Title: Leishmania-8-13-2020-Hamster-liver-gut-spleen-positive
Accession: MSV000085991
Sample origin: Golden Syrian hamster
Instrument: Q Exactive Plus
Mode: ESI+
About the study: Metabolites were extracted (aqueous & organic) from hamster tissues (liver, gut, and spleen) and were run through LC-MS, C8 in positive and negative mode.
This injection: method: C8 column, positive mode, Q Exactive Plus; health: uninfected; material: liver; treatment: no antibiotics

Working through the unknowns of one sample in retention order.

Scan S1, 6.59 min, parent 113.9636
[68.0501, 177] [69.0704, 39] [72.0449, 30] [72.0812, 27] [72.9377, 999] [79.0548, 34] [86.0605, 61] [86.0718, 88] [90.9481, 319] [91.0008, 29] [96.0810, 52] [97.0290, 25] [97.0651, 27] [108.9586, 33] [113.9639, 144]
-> Probably not a sample metabolite as such: iron adduct ion, FeC2H4NO+. Confidence 0.97.

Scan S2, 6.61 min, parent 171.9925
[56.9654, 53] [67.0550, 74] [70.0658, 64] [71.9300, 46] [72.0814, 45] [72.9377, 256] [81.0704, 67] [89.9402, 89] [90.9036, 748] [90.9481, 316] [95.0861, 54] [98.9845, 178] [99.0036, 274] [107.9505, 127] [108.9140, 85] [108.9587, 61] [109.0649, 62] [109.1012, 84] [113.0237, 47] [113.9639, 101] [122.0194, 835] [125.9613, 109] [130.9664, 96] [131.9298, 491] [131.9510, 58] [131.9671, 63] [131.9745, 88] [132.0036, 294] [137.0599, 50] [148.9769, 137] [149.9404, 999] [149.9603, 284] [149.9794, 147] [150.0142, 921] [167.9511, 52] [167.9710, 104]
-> Reads as inorganic or metal-containing ion. A better scan would help confirm this. Confidence 0.78.

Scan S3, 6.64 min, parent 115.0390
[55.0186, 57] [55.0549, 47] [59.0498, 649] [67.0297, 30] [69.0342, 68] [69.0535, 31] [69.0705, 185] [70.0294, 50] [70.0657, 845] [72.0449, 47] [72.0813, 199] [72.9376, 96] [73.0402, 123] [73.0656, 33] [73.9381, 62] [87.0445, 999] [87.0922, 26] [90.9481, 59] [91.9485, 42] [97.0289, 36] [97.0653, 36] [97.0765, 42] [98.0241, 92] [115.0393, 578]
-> Losses from the precursor: CO to 87.0445. Fragments with one fitting formula: 87.0445 C4H7O2+, 73.0402 C2H5N2O+, 69.0342 C4H5O+, 59.0498 C3H7O+, 55.0186 C3H3O+. No formula scored well. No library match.
